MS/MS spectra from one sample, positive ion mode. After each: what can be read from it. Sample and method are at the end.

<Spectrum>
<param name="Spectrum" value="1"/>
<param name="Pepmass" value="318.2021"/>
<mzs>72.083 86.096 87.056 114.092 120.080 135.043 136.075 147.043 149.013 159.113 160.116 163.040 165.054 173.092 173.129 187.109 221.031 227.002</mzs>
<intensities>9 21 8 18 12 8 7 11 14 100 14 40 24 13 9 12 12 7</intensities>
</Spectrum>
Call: Ion formula probably C14H28N3O5+. The call may need more than this one scan. Estimated probability 0.61. Eluted at 131 s.
Peaks: m/z 173.129 C8H17N2O2+; m/z 173.092 C7H13N2O3+; m/z 165.054 C9H9O3+; m/z 159.113 C7H15N2O2+; m/z 147.043 C7H5N3O+•; m/z 136.075 C8H10NO+; m/z 135.043 C8H7O2+; m/z 120.080 C8H10N+; m/z 114.092 C6H12NO+; m/z 86.096 C5H12N+

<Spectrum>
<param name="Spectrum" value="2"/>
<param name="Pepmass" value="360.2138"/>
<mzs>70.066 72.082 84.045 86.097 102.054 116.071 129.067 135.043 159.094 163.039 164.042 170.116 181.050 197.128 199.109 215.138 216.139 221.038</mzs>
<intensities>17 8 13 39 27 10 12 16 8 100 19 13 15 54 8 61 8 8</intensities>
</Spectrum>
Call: Likely formula C16H29N3O6 ([M+H]+, ion C16H30N3O6+). A better scan would help confirm this. Estimated probability 0.78. Eluted at 126 s.
Possible structures for C16H29N3O6 [M+H]+ (probability): Glu-Ile-Val, CCC(C)C(NC(=O)C(N)CCC(=O)O)C(=O)NC(C(=O)O)C(C)C (0.09); Glu-Leu-Val, CC(C)CC(NC(=O)C(N)CCC(=O)O)C(=O)NC(C(=O)O)C(C)C (0.05); something else (0.86)
Peaks: m/z 215.138 C10H19N2O3+; m/z 197.128 C10H17N2O2+; m/z 163.039 C9H7O3+; m/z 135.043 C8H7O2+; m/z 116.071 C5H10NO2+; m/z 102.054 C4H8NO2+

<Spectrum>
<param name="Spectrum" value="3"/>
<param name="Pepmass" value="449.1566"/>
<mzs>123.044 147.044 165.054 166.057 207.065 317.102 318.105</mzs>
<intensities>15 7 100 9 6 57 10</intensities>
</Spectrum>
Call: No confident match or formula. Eluted at 151 s.

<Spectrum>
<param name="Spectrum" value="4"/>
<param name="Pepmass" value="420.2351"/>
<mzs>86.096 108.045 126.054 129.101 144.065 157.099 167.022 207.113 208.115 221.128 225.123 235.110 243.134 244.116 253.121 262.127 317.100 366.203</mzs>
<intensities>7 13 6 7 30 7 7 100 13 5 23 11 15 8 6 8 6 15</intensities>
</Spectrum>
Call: Mass differences fit 3 H2O to 366.203. Fragments with one fitting formula: 144.065 C6H10NO3+, 108.045 C6H6NO+, 86.096 C5H12N+. Eluted at 153 s.

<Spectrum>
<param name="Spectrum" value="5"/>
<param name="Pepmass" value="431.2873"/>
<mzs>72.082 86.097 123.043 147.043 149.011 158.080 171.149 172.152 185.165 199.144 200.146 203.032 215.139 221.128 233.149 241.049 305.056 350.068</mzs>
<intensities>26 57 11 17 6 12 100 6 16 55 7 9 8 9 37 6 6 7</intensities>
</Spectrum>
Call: Likely formula C20H38N4O6 ([M+H]+, ion C20H39N4O6+). Estimated probability 0.96. Eluted at 149 s.
Possible structures for C20H38N4O6 [M+H]+ (probability): CC(C)CC(NC(=O)C(NC(=O)C(N)C(C)C)C(C)C)C(=O)NC(C(=O)O)C(C)O (in silico) (0.08); CCC(C)C(NC(=O)C(NC(=O)C(N)C(C)C)C(C)C)C(=O)NC(C(=O)O)C(C)O (in silico) (0.05); something else (0.87)
Peaks: m/z 233.149 C10H21N2O4+; m/z 221.128 C12H17N2O2+; m/z 215.139 C10H19N2O3+; m/z 199.144 C10H19N2O2+; m/z 185.165 C10H21N2O+; m/z 171.149 C9H19N2O+; m/z 158.080 C7H12NO3+; m/z 147.043 C7H5N3O+•; m/z 123.043 C7H7O2+; m/z 86.097 C5H12N+; m/z 72.082 C4H10N+

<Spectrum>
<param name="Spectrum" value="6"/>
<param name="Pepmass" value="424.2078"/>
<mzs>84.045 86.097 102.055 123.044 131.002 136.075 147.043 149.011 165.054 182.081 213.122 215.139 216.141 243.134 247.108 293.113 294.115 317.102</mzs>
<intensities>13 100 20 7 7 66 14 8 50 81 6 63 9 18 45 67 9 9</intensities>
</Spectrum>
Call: Tentatively Ile-Glu-Tyr, CCC(C)C(N)C(=O)NC(CCC(=O)O)C(=O)NC(Cc1ccc(O)cc1)C(=O)O or a related isomer (C20H29N3O7, [M+H]+). Likely class: Polypeptides. Estimated probability 0.52. Eluted at 148 s.
Possible structures for C20H29N3O7 [M+H]+ (probability): Ile-Glu-Tyr, CCC(C)C(N)C(=O)NC(CCC(=O)O)C(=O)NC(Cc1ccc(O)cc1)C(=O)O (0.19); Leu-Glu-Tyr, CC(C)CC(N)C(=O)NC(CCC(=O)O)C(=O)NC(Cc1ccc(O)cc1)C(=O)O (0.06); something else (0.75)
Peaks: m/z 317.102 C17H17O6+; m/z 293.113 C14H17N2O5+; m/z 247.108 C13H15N2O3+; m/z 243.134 C11H19N2O4+; m/z 215.139 C10H19N2O3+; m/z 213.122 C10H17N2O3+; m/z 182.081 C9H12NO3+; m/z 165.054 C9H9O3+; m/z 147.043 C9H7O2+; m/z 136.075 C8H10NO+; m/z 123.044 C7H7O2+; m/z 102.055 C4H8NO2+; m/z 86.097 C5H12N+; m/z 84.045 C4H6NO+

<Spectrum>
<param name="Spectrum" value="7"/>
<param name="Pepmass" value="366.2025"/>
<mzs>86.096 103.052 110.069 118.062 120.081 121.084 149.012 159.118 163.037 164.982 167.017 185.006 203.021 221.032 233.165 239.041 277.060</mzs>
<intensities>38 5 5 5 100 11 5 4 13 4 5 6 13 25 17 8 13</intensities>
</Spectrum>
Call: Likely formula C18H27N3O5 ([M+H]+, ion C18H28N3O5+). Estimated probability 0.96. Eluted at 131 s.
Possible structures for C18H27N3O5 [M+H]+ (probability): Phe-Leu-Ser, CC(C)CC(NC(=O)C(N)Cc1ccccc1)C(=O)NC(CO)C(=O)O (0.07); Phe-Ile-Ser, CCC(C)C(NC(=O)C(N)Cc1ccccc1)C(=O)NC(CO)C(=O)O (0.05); something else (0.88)
Peaks: m/z 233.165 C14H21N2O+; m/z 221.032 C10H7NO5+•; m/z 163.037 C7H5N3O2+•; m/z 159.118 C12H15+; m/z 120.081 C8H10N+; m/z 86.096 C5H12N+

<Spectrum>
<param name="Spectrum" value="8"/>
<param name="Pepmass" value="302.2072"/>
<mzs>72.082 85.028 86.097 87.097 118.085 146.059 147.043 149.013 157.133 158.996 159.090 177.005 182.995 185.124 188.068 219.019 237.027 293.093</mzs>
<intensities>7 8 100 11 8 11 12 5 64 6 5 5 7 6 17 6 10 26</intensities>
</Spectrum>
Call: Likely formula C14H27N3O4 ([M+H]+, ion C14H28N3O4+). A better scan would help confirm this. Estimated probability 0.76. Eluted at 149 s.
Possible structures for C14H27N3O4 [M+H]+ (probability): Leu-Ala-Val, CC(C)CC(N)C(=O)NC(C)C(=O)NC(C(=O)O)C(C)C (0.16); CC(C)CC(N)C(=O)NCC(=O)NC(CC(C)C)C(=O)O (0.04); Ile-Ala-Val, CCC(C)C(N)C(=O)NC(C)C(=O)NC(C(=O)O)C(C)C (0.04); Ala-Ile-Val, CCC(C)C(NC(=O)C(C)N)C(=O)NC(C(=O)O)C(C)C (0.04); something else (0.72)
Peaks: m/z 157.133 C8H17N2O+; m/z 147.043 C9H7O2+; m/z 146.059 C9H8NO+; m/z 86.097 C5H12N+; m/z 85.028 C4H5O2+

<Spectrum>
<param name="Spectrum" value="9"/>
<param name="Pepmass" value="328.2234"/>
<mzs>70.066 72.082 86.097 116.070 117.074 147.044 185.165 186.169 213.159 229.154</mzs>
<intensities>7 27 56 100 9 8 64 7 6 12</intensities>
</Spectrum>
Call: Tentatively Leu-Val-Pro, CC(C)CC(N)C(=O)NC(C(=O)N1CCCC1C(=O)O)C(C)C or a related isomer (C16H29N3O4, [M+H]+). Estimated probability 0.52. Eluted at 145 s.
Possible structures for C16H29N3O4 [M+H]+ (probability): Ile-Val-Pro, CCC(C)C(N)C(=O)NC(C(=O)N1CCCC1C(=O)O)C(C)C (0.10); Val-Ile-Pro, CCC(C)C(NC(=O)C(N)C(C)C)C(=O)N1CCCC1C(=O)O (0.08); Leu-Val-Pro, CC(C)CC(N)C(=O)NC(C(=O)N1CCCC1C(=O)O)C(C)C (0.06); Val-Leu-Pro, CC(C)CC(NC(=O)C(N)C(C)C)C(=O)N1CCCC1C(=O)O (0.04); something else (0.72)
Peaks: m/z 229.154 C11H21N2O3+ (loss of C5H9NO); m/z 213.159 C11H21N2O2+; m/z 185.165 C10H21N2O+; m/z 147.044 C9H7O2+; m/z 116.070 C5H10NO2+; m/z 86.097 C5H12N+; m/z 72.082 C4H10N+

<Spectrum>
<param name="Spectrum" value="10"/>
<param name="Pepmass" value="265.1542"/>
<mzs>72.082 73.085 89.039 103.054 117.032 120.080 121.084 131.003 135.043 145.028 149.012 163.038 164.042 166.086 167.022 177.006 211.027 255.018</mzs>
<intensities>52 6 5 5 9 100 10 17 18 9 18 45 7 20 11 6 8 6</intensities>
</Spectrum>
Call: Tentatively Valylphenylalanine, CC(C)C(N)C(=O)NC(Cc1ccccc1)C(=O)O or a related isomer (C14H20N2O3, [M+H]+). Likely class: Carboxylic acids and derivatives. Estimated probability 0.53. Eluted at 122 s.
Peaks: m/z 166.086 C9H12NO2+ (loss of C5H9NO); m/z 163.038 C9H7O3+; m/z 145.028 C9H5O2+; m/z 120.080 C8H10N+; m/z 103.054 C8H7+; m/z 89.039 C7H5+

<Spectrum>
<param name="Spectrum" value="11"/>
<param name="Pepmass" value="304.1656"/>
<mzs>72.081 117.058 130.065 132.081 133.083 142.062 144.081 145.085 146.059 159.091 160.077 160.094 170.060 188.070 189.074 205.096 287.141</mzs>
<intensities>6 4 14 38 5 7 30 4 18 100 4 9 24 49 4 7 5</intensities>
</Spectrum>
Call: Tentatively Val-trp, CC(C)C(N)C(=O)NC(Cc1c[nH]c2ccccc12)C(=O)O or a related isomer (C16H21N3O3, [M+H]+). Likely class: Carboxylic acids and derivatives. Estimated probability 0.60. Eluted at 152 s.
Possible structures for C16H21N3O3 [M+H]+ (probability): Val-trp, CC(C)C(N)C(=O)NC(Cc1c[nH]c2ccccc12)C(=O)O (0.60); 2-(2-aminopentanoylamino)-3-(1H-indol-3-yl)propanoic acid, CCCC(N)C(=O)NC(Cc1c[nH]c2ccccc12)C(=O)O (0.07); tryptophylvaline, CC(C)C(NC(=O)C(N)Cc1c[nH]c2ccccc12)C(=O)O (0.04); something else (0.29)
Peaks: m/z 205.096 C11H13N2O2+ (loss of C5H9NO); m/z 188.070 C11H10NO2+; m/z 170.060 C11H8NO+; m/z 159.091 C10H11N2+; m/z 146.059 C9H8NO+; m/z 144.081 C10H10N+; m/z 142.062 C5H8N3O2+; m/z 132.081 C9H10N+; m/z 130.065 C9H8N+; m/z 72.081 C4H10N+

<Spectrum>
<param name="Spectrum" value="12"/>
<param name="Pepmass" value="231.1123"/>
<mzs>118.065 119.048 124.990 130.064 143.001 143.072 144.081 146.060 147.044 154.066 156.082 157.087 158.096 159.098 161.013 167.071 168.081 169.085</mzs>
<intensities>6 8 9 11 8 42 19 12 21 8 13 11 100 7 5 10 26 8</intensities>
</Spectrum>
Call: Likely Tetrahydroharman-3-carboxylic acid, CC1NC(C(=O)O)Cc2c1[nH]c1ccccc21 (C13H14N2O2, [M+H]+). Likely class: Harmala alkaloids. A better scan would help confirm this. Estimated probability 0.80. Eluted at 146 s.
Possible structures for C13H14N2O2 [M+H]+ (probability): Tetrahydroharman-3-carboxylic acid, CC1NC(C(=O)O)Cc2c1[nH]c1ccccc21 (0.80); something else (0.20)
Peaks: m/z 168.081 C12H10N+ (loss of CH5NO2); m/z 158.096 C11H12N+ (loss of C2H3NO2); m/z 147.044 C9H7O2+ (loss of C4H8N2); m/z 146.060 C9H8NO+ (loss of C4H7NO); m/z 144.081 C10H10N+ (loss of C3H5NO2); m/z 143.072 C10H9N+•; m/z 118.065 C8H8N+

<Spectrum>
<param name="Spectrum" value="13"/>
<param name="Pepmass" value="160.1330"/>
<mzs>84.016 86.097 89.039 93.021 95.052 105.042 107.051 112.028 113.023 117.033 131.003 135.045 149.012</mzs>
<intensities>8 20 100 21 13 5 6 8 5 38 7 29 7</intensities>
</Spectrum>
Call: Ion formula probably C8H18NO2+. Some main peaks are unassigned, so the spectrum may be mixed. Eluted at 128 s.

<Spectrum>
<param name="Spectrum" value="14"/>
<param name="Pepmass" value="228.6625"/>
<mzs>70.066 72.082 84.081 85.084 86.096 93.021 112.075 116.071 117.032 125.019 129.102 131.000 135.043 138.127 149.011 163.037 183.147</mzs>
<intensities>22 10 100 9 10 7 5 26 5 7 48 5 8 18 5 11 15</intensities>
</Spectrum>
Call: Not annotated. Eluted at 126 s.

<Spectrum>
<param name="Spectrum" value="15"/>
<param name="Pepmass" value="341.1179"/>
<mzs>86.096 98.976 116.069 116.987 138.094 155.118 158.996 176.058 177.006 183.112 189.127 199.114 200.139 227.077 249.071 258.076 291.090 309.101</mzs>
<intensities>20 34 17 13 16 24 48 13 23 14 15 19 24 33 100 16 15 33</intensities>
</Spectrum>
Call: Probably not a sample metabolite as such: calcium adduct ion, CaC17H21N2O3+. Estimated probability 0.57. Eluted at 115 s.

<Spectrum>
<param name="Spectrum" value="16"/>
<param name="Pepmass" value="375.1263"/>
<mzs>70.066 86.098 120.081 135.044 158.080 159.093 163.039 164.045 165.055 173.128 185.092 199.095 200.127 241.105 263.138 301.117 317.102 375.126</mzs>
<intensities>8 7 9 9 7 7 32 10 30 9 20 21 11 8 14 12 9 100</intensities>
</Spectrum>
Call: Mass differences fit C6H8O6 to 199.095. Fragments with one fitting formula: 120.081 C8H10N+. Commonly read as 120.081 (phenylalanine immonium), though other structures fit. Eluted at 155 s.

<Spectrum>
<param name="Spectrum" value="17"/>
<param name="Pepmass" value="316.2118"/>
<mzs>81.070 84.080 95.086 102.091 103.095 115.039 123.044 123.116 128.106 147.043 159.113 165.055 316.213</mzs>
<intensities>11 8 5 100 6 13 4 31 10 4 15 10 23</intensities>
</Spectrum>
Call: Likely formula C16H29NO5 ([M+H]+, ion C16H30NO5+). Estimated probability 0.88. Eluted at 139 s.
Possible structures for C16H29NO5 [M+H]+ (probability): COC(=O)CCC(=O)OCCN1C(C)(C)CC(O)CC1(C)C (0.11); CC1(C)CC(OC(=O)CCCC(=O)O)CC(C)(C)N1CCO (in silico) (0.03); COC(=O)CCC(=O)OC1CC(C)(C)N(CCO)C(C)(C)C1 (in silico) (0.03); something else (0.83)
Peaks: m/z 316.213 C16H30NO5+ precursor; m/z 165.055 C9H9O3+; m/z 147.043 C9H7O2+; m/z 128.106 C7H14NO+; m/z 123.116 C9H15+; m/z 123.044 C7H7O2+; m/z 115.039 C5H7O3+; m/z 102.091 C5H12NO+; m/z 95.086 C7H11+; m/z 84.080 C5H10N+; m/z 81.070 C6H9+

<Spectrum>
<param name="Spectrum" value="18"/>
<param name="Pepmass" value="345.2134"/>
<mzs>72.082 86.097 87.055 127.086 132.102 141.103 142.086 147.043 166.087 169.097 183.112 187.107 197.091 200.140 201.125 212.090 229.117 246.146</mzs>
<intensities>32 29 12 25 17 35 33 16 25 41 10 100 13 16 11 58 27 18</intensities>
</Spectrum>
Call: Likely formula C15H28N4O5 ([M+H]+, ion C15H29N4O5+). Estimated probability 0.98. Eluted at 152 s.
Possible structures for C15H28N4O5 [M+H]+ (probability): Val-Asn-Leu, CC(C)CC(NC(=O)C(CC(N)=O)NC(=O)C(N)C(C)C)C(=O)O (0.15); Val-Asn-Ile, CCC(C)C(NC(=O)C(CC(N)=O)NC(=O)C(N)C(C)C)C(=O)O (0.05); something else (0.80)
Peaks: m/z 229.117 C10H17N2O4+; m/z 197.091 C9H13N2O3+; m/z 187.107 C8H15N2O3+; m/z 183.112 C9H15N2O2+; m/z 169.097 C8H13N2O2+; m/z 147.043 C9H7O2+; m/z 142.086 C7H12NO2+; m/z 141.103 C7H13N2O+; m/z 132.102 C6H14NO2+; m/z 127.086 C6H11N2O+; m/z 87.055 C3H7N2O+; m/z 86.097 C5H12N+

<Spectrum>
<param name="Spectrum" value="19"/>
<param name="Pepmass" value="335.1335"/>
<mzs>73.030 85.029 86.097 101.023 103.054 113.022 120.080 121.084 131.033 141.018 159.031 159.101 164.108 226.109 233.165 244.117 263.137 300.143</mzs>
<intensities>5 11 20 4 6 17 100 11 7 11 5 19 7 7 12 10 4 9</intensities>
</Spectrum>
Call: Mass differences fit C6H8O6 to 159.101. Fragments with one fitting formula: 120.080 C8H10N+, 103.054 C8H7+, 86.097 C5H12N+, 85.029 C4H5O2+. Commonly read as 120.080 (phenylalanine immonium), 86.097 (leucine or isoleucine immonium), though other structures fit. Eluted at 154 s.

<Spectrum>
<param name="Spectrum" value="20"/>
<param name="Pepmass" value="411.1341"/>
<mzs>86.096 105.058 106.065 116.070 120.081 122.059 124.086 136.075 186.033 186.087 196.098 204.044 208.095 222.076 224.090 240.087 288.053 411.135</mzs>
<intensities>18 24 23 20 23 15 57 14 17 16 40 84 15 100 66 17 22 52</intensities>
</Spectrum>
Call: Likely formula C17H22N4O6S ([M+H]+, ion C17H23N4O6S+). Estimated probability 0.78. Eluted at 151 s.
Possible structures for C17H22N4O6S [M+H]+ (probability): Cc1cc(C)nc(NS(=O)(=O)c2ccc(NCC(=O)C(O)C(O)CO)cc2)n1 (in silico) (0.11); something else (0.89)
Peaks: m/z 411.135 C17H23N4O6S+ precursor; m/z 288.053 C11H14NO6S+; m/z 240.087 C11H14NO5+; m/z 224.090 C9H12N4O3+•; m/z 222.076 C11H12NO4+; m/z 208.095 C9H12N4O2+•; m/z 196.098 C10H14NO3+; m/z 186.087 C7H12N3O3+; m/z 136.075 C8H10NO+; m/z 124.086 C6H10N3+; m/z 122.059 C7H8NO+; m/z 120.081 C8H10N+; m/z 116.070 C5H10NO2+; m/z 106.065 C7H8N+; m/z 86.096 C5H12N+

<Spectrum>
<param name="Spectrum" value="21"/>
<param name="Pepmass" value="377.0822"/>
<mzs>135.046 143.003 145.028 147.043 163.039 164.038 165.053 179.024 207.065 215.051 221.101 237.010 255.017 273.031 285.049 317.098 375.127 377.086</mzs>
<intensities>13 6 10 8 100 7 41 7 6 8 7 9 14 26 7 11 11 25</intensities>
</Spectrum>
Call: Tentatively Chlorogenic Acid, O=C(C=Cc1ccc(O)c(O)c1)OC1CC(O)(C(=O)O)CC(O)C1O (C16H18O9, [M+Na]+). A better scan would help confirm this. Estimated probability 0.59. Eluted at 121 s.
Possible structures for C16H18O9 [M+Na]+ (probability): Chlorogenic Acid, O=C(C=Cc1ccc(O)c(O)c1)OC1CC(O)(C(=O)O)CC(O)C1O (0.59); Cryptochlorogenic acid, O=C(C=Cc1ccc(O)c(O)c1)OC1C(O)CC(O)(C(=O)O)CC1O (0.04); something else (0.37)
Peaks: m/z 377.086 C16H18NaO9+ precursor; m/z 207.065 C11H11O4+; m/z 165.053 C9H9O3+; m/z 163.039 C9H7O3+; m/z 147.043 C9H7O2+; m/z 145.028 C9H5O2+

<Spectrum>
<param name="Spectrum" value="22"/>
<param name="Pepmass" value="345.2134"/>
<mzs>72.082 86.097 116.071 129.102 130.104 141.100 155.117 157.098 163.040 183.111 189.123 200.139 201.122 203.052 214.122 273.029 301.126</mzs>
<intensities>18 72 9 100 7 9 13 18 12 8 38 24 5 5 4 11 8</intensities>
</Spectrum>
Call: Likely formula C15H28N4O5 ([M+H]+, ion C15H29N4O5+). A better scan would help confirm this. Estimated probability 0.90. Eluted at 121 s.
Peaks: m/z 214.122 C14H16NO+; m/z 200.139 C9H18N3O2+; m/z 189.123 C8H17N2O3+; m/z 163.040 C9H7O3+; m/z 155.117 C8H15N2O+; m/z 129.102 C6H13N2O+; m/z 116.071 C5H10NO2+; m/z 86.097 C5H12N+

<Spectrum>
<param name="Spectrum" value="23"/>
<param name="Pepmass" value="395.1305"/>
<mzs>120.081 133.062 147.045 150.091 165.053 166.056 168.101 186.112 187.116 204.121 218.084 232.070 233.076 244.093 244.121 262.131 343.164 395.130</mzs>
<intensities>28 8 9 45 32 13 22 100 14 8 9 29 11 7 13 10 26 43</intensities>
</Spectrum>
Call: Fragments with one fitting formula: 120.081 C8H10N+. Commonly read as 120.081 (phenylalanine immonium), though other structures fit. Eluted at 141 s.

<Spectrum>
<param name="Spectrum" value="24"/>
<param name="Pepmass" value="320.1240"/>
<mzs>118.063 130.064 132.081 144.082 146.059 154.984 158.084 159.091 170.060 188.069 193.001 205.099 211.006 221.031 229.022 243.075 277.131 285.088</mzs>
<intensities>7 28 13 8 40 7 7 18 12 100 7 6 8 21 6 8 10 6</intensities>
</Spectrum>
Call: Tentatively aspartyltryptophan, NC(CC(=O)O)C(=O)NC(Cc1c[nH]c2ccccc12)C(=O)O or a related isomer (C15H17N3O5, [M+H]+). Likely class: Carboxylic acids and derivatives. Estimated probability 0.59. Eluted at 109 s.
Possible structures for C15H17N3O5 [M+H]+ (probability): aspartyltryptophan, NC(CC(=O)O)C(=O)NC(Cc1c[nH]c2ccccc12)C(=O)O (0.59); NC(CC(=O)NC(Cc1c[nH]c2ccccc12)C(=O)O)C(=O)O (0.04); something else (0.37)
Peaks: m/z 285.088 C15H13N2O4+ (loss of H2O + NH3); m/z 243.075 C13H11N2O3+ (loss of C2H7NO2); m/z 221.031 C10H7NO5+•; m/z 188.069 C11H10NO2+; m/z 170.060 C11H8NO+; m/z 159.091 C10H11N2+; m/z 132.081 C9H10N+; m/z 130.064 C9H8N+

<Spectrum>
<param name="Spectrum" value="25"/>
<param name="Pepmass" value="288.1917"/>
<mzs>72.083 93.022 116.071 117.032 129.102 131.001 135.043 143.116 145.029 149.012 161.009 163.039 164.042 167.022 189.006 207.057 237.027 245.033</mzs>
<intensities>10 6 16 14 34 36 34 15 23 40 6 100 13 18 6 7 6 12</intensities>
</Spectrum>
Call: Ion formula probably C13H26N3O4+. The call may need more than this one scan. Some main peaks are unassigned, so the spectrum may be mixed. Eluted at 130 s.

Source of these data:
Sample origin: Malus domestica
Instrument: maXis
Preparation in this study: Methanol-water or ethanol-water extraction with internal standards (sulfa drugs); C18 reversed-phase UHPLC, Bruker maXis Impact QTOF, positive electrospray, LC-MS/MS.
Strain: Ribston Pippin
Material: apple cider
Method: maXis Impact HD, C18, positive
Extract: ethanol-water (9:1)
MassIVE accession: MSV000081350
